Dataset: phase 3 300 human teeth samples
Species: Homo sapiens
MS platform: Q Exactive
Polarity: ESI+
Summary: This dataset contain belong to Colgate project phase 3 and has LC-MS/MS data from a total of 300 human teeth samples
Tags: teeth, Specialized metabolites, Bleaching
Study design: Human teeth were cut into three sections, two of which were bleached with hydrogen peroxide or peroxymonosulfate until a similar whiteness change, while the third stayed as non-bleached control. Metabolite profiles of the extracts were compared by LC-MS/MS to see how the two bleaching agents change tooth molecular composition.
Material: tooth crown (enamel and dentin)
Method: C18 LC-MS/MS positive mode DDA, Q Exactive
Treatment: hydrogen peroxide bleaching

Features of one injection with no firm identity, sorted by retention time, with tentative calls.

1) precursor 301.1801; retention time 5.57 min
strong (>30%): 301.180 [C19H25O3+ (precursor)]
medium (5-30%): 107.967 259.133 [C16H19O3+ loss of C3H6]
weak (<5%): 81.070 [C6H9+] 95.086 [C7H11+] 97.065 [C6H9O+] 101.060 [C5H9O2+] 123.080 [C8H11O+ loss of C11H14O2] 189.091 [C12H13O2+ loss of C7H12O] 199.077 213.128 [C15H17O+ loss of C4H8O2] 231.138 [C15H19O2+ loss of C4H6O] 241.121 255.175 [C18H23O+ loss of CH2O2]
What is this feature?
Ion C19H25O3+, likely [M+H]+ of C19H24O3; structure open. (p = 0.85).
Chance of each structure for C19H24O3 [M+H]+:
- Sageone, CC(C)c1cc2c(c(O)c1O)C1=C(CC2)C(C)(C)CCC1=O: 0.27
- CC1CCCC2(C)C1=C(O)C(=O)c1cc(C(C)C)c(O)cc12: 0.12
- other: 0.61

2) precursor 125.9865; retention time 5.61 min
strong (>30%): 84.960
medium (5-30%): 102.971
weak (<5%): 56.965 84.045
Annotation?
Reads as calcium adduct ion (CaC3H4NO2+). (p = 0.65)

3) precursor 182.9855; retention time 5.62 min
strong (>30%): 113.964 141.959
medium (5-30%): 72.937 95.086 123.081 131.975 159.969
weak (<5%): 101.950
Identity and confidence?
Reads as inorganic or metal-containing ion. (p = 0.80)

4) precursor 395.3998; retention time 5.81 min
strong (>30%): 58.066 [C3H8N+] 84.081 [C5H10N+] 123.117 [C9H15+]
medium (5-30%): 85.084 89.060 124.121 256.264 [C16H34NO+ loss of C9H17N] 322.310 323.314 378.373 [C25H48NO+ loss of NH3] 395.400 [C25H51N2O+ (precursor)]
weak (<5%): 81.070 [C6H9+] 133.086
Best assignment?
Tentatively N-(2,2,6,6-tetramethylpiperidin-4-yl)hexadecanamide, CCCCCCCCCCCCCCCC(=O)NC1CC(C)(C)NC(C)(C)C1 or a related isomer (C25H50N2O, [M+H]+). Class: Fatty Acyls. (p = 0.70).
Chance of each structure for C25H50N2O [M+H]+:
- N-(2,2,6,6-tetramethylpiperidin-4-yl)hexadecanamide, CCCCCCCCCCCCCCCC(=O)NC1CC(C)(C)NC(C)(C)C1: 0.70
- other: 0.30

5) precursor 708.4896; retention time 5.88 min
strong (>30%): 57.070 [C4H9+ (*C(C)(C)C)] 89.060 [C4H9O2+ (*CCOCCO)] 133.086 [C6H13O3+ (*CCOCCOCCO)]
medium (5-30%): 87.044 [C4H7O2+] 121.065 [C8H9O+] 147.081 [C10H11O+] 149.096 [C10H13O+] 165.091 [C10H13O2+] 233.190 [C16H25O+ (*CCOc1ccc(C(C)(C)CC(C)(C)C)cc1)] 277.217 [C18H29O2+ (*CCOCCOc1ccc(C(C)(C)CC(C)(C)C)cc1)]
weak (<5%): 131.070 [C6H11O3+] 177.112 [C8H17O4+ (*CCOCCOCCOCCO)]
Identity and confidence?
[M+NH4]+ of C36H66O12, probably Octoxynol-11, CC(C)(C)CC(C)(C)c1ccc(OCCOCCOCCOCCOCCOCCOCCOCCOCCOCCOCCO)cc1. (p = 0.76).
Chance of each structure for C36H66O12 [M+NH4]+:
- Octoxynol-11, CC(C)(C)CC(C)(C)c1ccc(OCCOCCOCCOCCOCCOCCOCCOCCOCCOCCOCCO)cc1: 0.76
- CCCCCCCCc1ccc(OCCOCCOCCOCCOCCOCCOCCOCCOCCOCCOCCO)cc1: 0.03
- other: 0.21

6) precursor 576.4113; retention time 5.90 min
strong (>30%): 57.070 [C4H9+] 89.060 [C4H9O2+] 133.086 [C6H13O3+] 233.190 [C16H25O+] 277.216 [C18H29O2+]
medium (5-30%): 87.044 [C4H7O2+] 121.065 [C8H9O+] 147.081 [C10H11O+] 149.097 [C10H13O+] 165.091 [C10H13O2+] 177.113 [C8H17O4+] 209.118 [C12H17O3+]
What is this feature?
[M+NH4]+ of C30H54O9; best candidate, uncertain: Anapoe-X-114, CC(C)(C)CC(C)(C)c1ccc(OCCOCCOCCOCCOCCOCCOCCOCCO)cc1. (p = 0.52).
Chance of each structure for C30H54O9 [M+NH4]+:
- Anapoe-X-114, CC(C)(C)CC(C)(C)c1ccc(OCCOCCOCCOCCOCCOCCOCCOCCO)cc1: 0.52
- CCCCCCCCc1ccc(OCCOCCOCCOCCOCCOCCOCCOCCO)cc1: 0.11
- other: 0.37

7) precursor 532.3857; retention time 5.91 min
strong (>30%): 57.070 [C4H9+ (*C(C)(C)C)] 89.060 121.065 [C8H9O+] 133.086 165.091 [C10H13O2+] 233.190 [C16H25O+ (*CCOc1ccc(C(C)(C)CC(C)(C)C)cc1)] 277.217 [C18H29O2+ (*CCOCCOc1ccc(C(C)(C)CC(C)(C)C)cc1)]
medium (5-30%): 87.044 [C4H7O2+] 107.967 134.090 147.081 [C10H11O+] 166.095 177.112 209.118 [C12H17O3+]
Which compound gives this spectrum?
[M+NH4]+ of C28H50O8, probably CC(C)(C)CC(C)(C)c1ccc(OCCOCCOCCOCCOCCOCCOCCO)cc1. Class: Benzene and substituted derivatives. (p = 0.78).
Chance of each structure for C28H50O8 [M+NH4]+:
- CC(C)(C)CC(C)(C)c1ccc(OCCOCCOCCOCCOCCOCCOCCO)cc1: 0.78
- other: 0.22

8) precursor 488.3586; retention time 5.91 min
strong (>30%): 57.070 [C4H9+ (*C(C)(C)C)] 89.060 121.065 [C8H9O+] 133.086 165.092 [C10H13O2+] 277.217
medium (5-30%): 87.044 [C4H7O2+] 147.081 [C10H11O+] 177.112 209.118 [C12H17O3+] 233.191 [C16H25O+ (*CCOc1ccc(C(C)(C)CC(C)(C)C)cc1)]
weak (<5%): 93.070 [C7H9+]
What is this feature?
[M+NH4]+ of C26H46O7, probably CC(C)(C)CC(C)(C)c1ccc(OCCOCCOCCOCCOCCOCCO)cc1. (p = 0.76).
Chance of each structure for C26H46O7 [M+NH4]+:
- CC(C)(C)CC(C)(C)c1ccc(OCCOCCOCCOCCOCCOCCO)cc1: 0.76
- other: 0.24

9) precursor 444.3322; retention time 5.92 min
strong (>30%): 57.070 [C4H9+ (*C(C)(C)C)] 89.060 121.065 [C8H9O+] 133.086 165.091 [C10H13O2+]
medium (5-30%): 147.081 [C10H11O+] 209.118 [C12H17O3+] 233.191 [C16H25O+ (*CCOc1ccc(C(C)(C)CC(C)(C)C)cc1)] 277.217 315.181 [C16H27O6+ (*c1ccc(OCCOCCOCCOCCOCCO)cc1)]
weak (<5%): 93.070 [C7H9+] 177.112
Identity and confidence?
[M+NH4]+ of C24H42O6, probably CC(C)(C)CC(C)(C)c1ccc(OCCOCCOCCOCCOCCO)cc1. Class: Benzene and substituted derivatives. (p = 0.75).
Chance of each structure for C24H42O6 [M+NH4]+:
- CC(C)(C)CC(C)(C)c1ccc(OCCOCCOCCOCCOCCO)cc1: 0.75
- other: 0.25

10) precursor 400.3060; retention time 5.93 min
strong (>30%): 57.070 [C4H9+ (*C(C)(C)C)] 89.060 121.065 [C8H9O+] 133.086 165.091 [C10H13O2+] 271.154 [C14H23O5+ (*c1ccc(OCCOCCOCCOCCO)cc1)]
medium (5-30%): 122.068 123.080 [C8H11O+] 147.081 [C10H11O+] 177.112 209.118 [C12H17O3+ loss of C10H25NO2] 233.191 252.070 277.216
Which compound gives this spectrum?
[M+NH4]+ of C22H38O5, probably Triton X-45(n=4), CC(C)(C)CC(C)(C)c1ccc(OCCOCCOCCOCCO)cc1. (p = 0.78).
Chance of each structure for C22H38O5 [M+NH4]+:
- Triton X-45(n=4), CC(C)(C)CC(C)(C)c1ccc(OCCOCCOCCOCCO)cc1: 0.78
- other: 0.22

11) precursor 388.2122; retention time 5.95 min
strong (>30%): 163.076 [C10H11O2+]
medium (5-30%): 95.086 [C7H11+] 97.065 [C6H9O+] 99.044 [C5H7O2+] 101.060 [C5H9O2+] 105.034 [C7H5O+] 109.101 [C8H13+] 113.060 [C6H9O2+] 123.081 [C8H11O+] 159.141 164.078 292.199 303.894 351.185
What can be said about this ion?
Ion formula probably C22H30NO5+. (p = 0.90)

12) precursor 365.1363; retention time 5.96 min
strong (>30%): 365.137 [C20H22NaO5+ (precursor)]
medium (5-30%): 243.099 [C13H16NaO3+ loss of C7H6O2]
weak (<5%): 52.061 83.910 97.065 [C6H9O+] 101.060 [C5H9O2+] 124.084 186.182 191.134 258.928
Annotation?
Ion formula probably C20H22NaO5+. This scan alone may not settle the call. (p = 0.89)

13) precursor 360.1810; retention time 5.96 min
strong (>30%): 105.034 [C7H5O+] 163.076 [C10H11O2+ loss of C10H15NO3]
medium (5-30%): 164.079
weak (<5%): 106.037
Identity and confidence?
[M+NH4]+ of C20H22O5; best candidate, uncertain: Di(propylene glycol) dibenzoate, CC(COCC(C)OC(=O)c1ccccc1)OC(=O)c1ccccc1. Class: Benzene and substituted derivatives. (p = 0.63).
Chance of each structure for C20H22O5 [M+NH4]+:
- Di(propylene glycol) dibenzoate, CC(COCC(C)OC(=O)c1ccccc1)OC(=O)c1ccccc1: 0.63
- 2-(2-benzoyloxypropoxy)propyl benzoate, CC(COC(=O)c1ccccc1)OCC(C)OC(=O)c1ccccc1: 0.14
- 2-(1-benzoyloxypropan-2-yloxy)propyl benzoate, CC(COC(=O)c1ccccc1)OC(C)COC(=O)c1ccccc1: 0.06
- 3-(3-benzoyloxypropoxy)propyl benzoate, O=C(OCCCOCCCOC(=O)c1ccccc1)c1ccccc1: 0.04
- other: 0.13

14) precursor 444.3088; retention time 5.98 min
strong (>30%): 57.070 [C4H9+] 83.086 [C6H11+] 101.096 [C6H13O+] 199.074 [C6H16O5P+]
medium (5-30%): 55.055 [C4H7+] 59.050 [C3H7O+] 97.065 [C6H9O+] 98.985 [H4O4P+] 99.044 [C5H7O2+] 107.967 123.081 [C8H11O+] 125.000 [C2H6O4P+] 143.011 [C2H8O5P+] 299.162 [C12H28O6P+ loss of C8H19NO]
Best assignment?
Ion C20H47NO7P+, likely [M+NH4]+ of C20H43O7P; structure open. (p = 0.85)

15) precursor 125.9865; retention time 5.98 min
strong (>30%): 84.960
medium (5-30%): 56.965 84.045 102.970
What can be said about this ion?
Reads as calcium adduct ion (CaC3H4NO2+). (p = 0.65)

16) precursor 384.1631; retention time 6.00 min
strong (>30%): 252.069 [C12H14NO3S+ loss of C10H12]
medium (5-30%): 177.091 [C11H13O2+] 253.073 254.065
Identity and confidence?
Ion C22H26NO3S+, likely [M+H]+ of C22H25NO3S; structure open. (p = 0.89)

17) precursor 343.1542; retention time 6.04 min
strong (>30%): 105.034 [C7H5O+] 163.076 [C10H11O2+ loss of C10H12O3]
medium (5-30%): 106.037 164.079
Annotation?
[M+H]+ of C20H22O5; best candidate, uncertain: Di(propylene glycol) dibenzoate, CC(COCC(C)OC(=O)c1ccccc1)OC(=O)c1ccccc1. Class: Benzene and substituted derivatives. (p = 0.61).
Chance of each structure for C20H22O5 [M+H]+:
- Di(propylene glycol) dibenzoate, CC(COCC(C)OC(=O)c1ccccc1)OC(=O)c1ccccc1: 0.61
- 2-(2-benzoyloxypropoxy)propyl benzoate, CC(COC(=O)c1ccccc1)OCC(C)OC(=O)c1ccccc1: 0.11
- 3-(3-benzoyloxypropoxy)propyl benzoate, O=C(OCCCOCCCOC(=O)c1ccccc1)c1ccccc1: 0.10
- 2-(1-benzoyloxypropan-2-yloxy)propyl benzoate, CC(COC(=O)c1ccccc1)OC(C)COC(=O)c1ccccc1: 0.09
- other: 0.09

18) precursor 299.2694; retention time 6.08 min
strong (>30%): 57.070 [C4H9+] 156.139 [C9H18NO+ loss of C8H17NO]
medium (5-30%): 70.066 [C4H8N+] 100.076 [C5H10NO+ loss of C12H25NO] 130.159 [C8H20N+ loss of C9H15NO2]
Annotation?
Ion C17H35N2O2+, likely [M+H]+ of C17H34N2O2; structure open. (p = 0.86)

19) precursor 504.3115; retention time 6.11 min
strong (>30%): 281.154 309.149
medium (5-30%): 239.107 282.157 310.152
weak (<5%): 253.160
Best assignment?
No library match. Tentative formulas, best first: C32H42NO4+, score 0.67. If right, neutral C32H41NO4, [M+H]+. Assuming C32H42NO4+: peaks explained: 309.149 C20H21O3+, 281.154 C19H21O2+, 253.160 C18H21O+, 239.107 C16H15O2+.

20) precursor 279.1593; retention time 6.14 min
strong (>30%): 149.024 [C8H5O3+ loss of C8H18O]
medium (5-30%): 57.070 [C4H9+] 150.027
What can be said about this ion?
Tentatively Dibutyl phthalate, CCCCOC(=O)c1ccccc1C(=O)OCCCC or a related isomer (C16H22O4, [M+H]+). Class: Benzene and substituted derivatives. (p = 0.55).
Chance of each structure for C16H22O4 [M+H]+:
- Dibutyl phthalate, CCCCOC(=O)c1ccccc1C(=O)OCCCC: 0.55
- Diisobutyl phthalate, CC(C)COC(=O)c1ccccc1C(=O)OCC(C)C: 0.11
- other: 0.34

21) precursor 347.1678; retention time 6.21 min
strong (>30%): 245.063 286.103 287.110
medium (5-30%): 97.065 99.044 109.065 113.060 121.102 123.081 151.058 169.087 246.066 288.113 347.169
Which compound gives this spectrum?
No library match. Tentative formulas, best first: C20H27O3S+, score 0.29; C14H28NaO8+, score 0.21. Fragments with one fitting formula: 123.081 C8H11O+, 121.102 C9H13+, 113.060 C6H9O2+, 109.065 C7H9O+, 99.044 C5H7O2+, 97.065 C6H9O+.

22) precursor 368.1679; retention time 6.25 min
strong (>30%): 368.168 [C22H26NO2S+ (precursor)]
medium (5-30%): 218.064 [C12H12NOS+ loss of C10H14O] 219.071 [C12H13NOS+•] 325.114 [C19H19NO2S+•] 353.146 [C21H23NO2S+•]
weak (<5%): 61.008 152.966 177.021 280.286 326.117 335.189 [C22H25NO2+•] 352.138 [C21H22NO2S+ loss of CH4]
What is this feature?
Ion C22H26NO2S+, likely [M+H]+ of C22H25NO2S; structure open. (p = 0.77)

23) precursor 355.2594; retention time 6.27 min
strong (>30%): 180.102 [C10H14NO2+ loss of C9H21NO2] 208.097
medium (5-30%): 107.086 [C8H11+] 135.080 [C9H11O+] 152.107 [C9H14NO+] 153.091 [C9H13O2+] 162.092 [C10H12NO+ loss of C9H23NO3] 181.106 198.112 [C10H16NO3+ loss of C9H19NO] 209.101 226.108 [C11H16NO4+ loss of C8H19N]
Identity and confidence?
Ion C19H35N2O4+, likely [M+NH4]+ of C19H31NO4; structure open. (p = 0.90)

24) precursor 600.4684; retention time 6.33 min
strong (>30%): 89.060 [C4H9O2+] 133.086 [C6H13O3+]
medium (5-30%): 87.044 [C4H7O2+] 177.113 [C8H17O4+]
What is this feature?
Likely Polidocanol, CCCCCCCCCCCCOCCOCCOCCOCCOCCOCCOCCOCCOCCO or a close isomer (C30H62O10, [M+NH4]+). Class: Organooxygen compounds. (p = 0.85).
Chance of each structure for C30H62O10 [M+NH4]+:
- Polidocanol, CCCCCCCCCCCCOCCOCCOCCOCCOCCOCCOCCOCCOCCO: 0.85
- other: 0.15

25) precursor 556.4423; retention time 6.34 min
strong (>30%): 89.060 [C4H9O2+] 133.086 [C6H13O3+]
medium (5-30%): 177.113 [C8H17O4+]
What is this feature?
Likely Octaethylene glycol monododecyl ether, CCCCCCCCCCCCOCCOCCOCCOCCOCCOCCOCCOCCO or a close isomer (C28H58O9, [M+NH4]+). (p = 0.71).
Chance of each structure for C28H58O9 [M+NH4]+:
- Octaethylene glycol monododecyl ether, CCCCCCCCCCCCOCCOCCOCCOCCOCCOCCOCCOCCO: 0.71
- other: 0.29

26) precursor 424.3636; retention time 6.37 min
strong (>30%): 89.060 133.086
medium (5-30%): 90.063 134.090 151.097 [C6H15O4+] 177.113 239.149 [C10H23O6+ loss of C12H27N]
What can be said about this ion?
Likely Laureth-5, CCCCCCCCCCCCOCCOCCOCCOCCOCCO or a close isomer (C22H46O6, [M+NH4]+). Class: Organooxygen compounds. (p = 0.78).
Chance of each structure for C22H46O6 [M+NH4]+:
- Laureth-5, CCCCCCCCCCCCOCCOCCOCCOCCOCCO: 0.49
- CCCCCCCCCCC(C)OCCOCCOCCOCCOCCO: 0.17
- CCCCCCCCCC(CC)OCCOCCOCCOCCOCCO: 0.09
- CCCCCCCC(CCCC)OCCOCCOCCOCCOCCO: 0.04
- other: 0.21

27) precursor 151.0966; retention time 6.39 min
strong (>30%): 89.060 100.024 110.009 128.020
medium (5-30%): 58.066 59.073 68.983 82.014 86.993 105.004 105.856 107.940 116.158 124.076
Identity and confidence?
Ion formula C6H15O4+; adduct and structure open. Possibly formed in the source. Much of the strong signal is not assigned to this ion.

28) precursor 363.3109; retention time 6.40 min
strong (>30%): 89.060 107.967 133.086
medium (5-30%): 97.065 [C6H9O+] 99.044 [C5H7O2+] 101.060 [C5H9O2+] 151.097 [C6H15O4+] 195.124 [C8H19O5+ loss of C12H24]
weak (<5%): 107.071 [C4H11O3+] 109.065 [C7H9O+] 123.081 [C8H11O+]
What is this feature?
Tentatively 3,6,9,12-Tetraoxatetracosan-1-ol, CCCCCCCCCCCCOCCOCCOCCOCCO or a related isomer (C20H42O5, [M+H]+). Class: Organooxygen compounds. (p = 0.60).
Chance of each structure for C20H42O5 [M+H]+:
- 3,6,9,12-Tetraoxatetracosan-1-ol, CCCCCCCCCCCCOCCOCCOCCOCCO: 0.60
- other: 0.40

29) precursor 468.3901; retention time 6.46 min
strong (>30%): 89.060 133.086
medium (5-30%): 57.070 [C4H9+] 71.086 [C5H11+] 85.101 [C6H13+] 177.113
weak (<5%): 283.175 [C12H27O7+ loss of C12H27N]
Annotation?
Tentatively Hexaethylene glycol monododecyl ether, CCCCCCCCCCCCOCCOCCOCCOCCOCCOCCO or a related isomer (C24H50O7, [M+NH4]+). Class: Organooxygen compounds. (p = 0.56).
Chance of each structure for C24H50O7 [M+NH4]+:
- Hexaethylene glycol monododecyl ether, CCCCCCCCCCCCOCCOCCOCCOCCOCCOCCO: 0.56
- other: 0.44
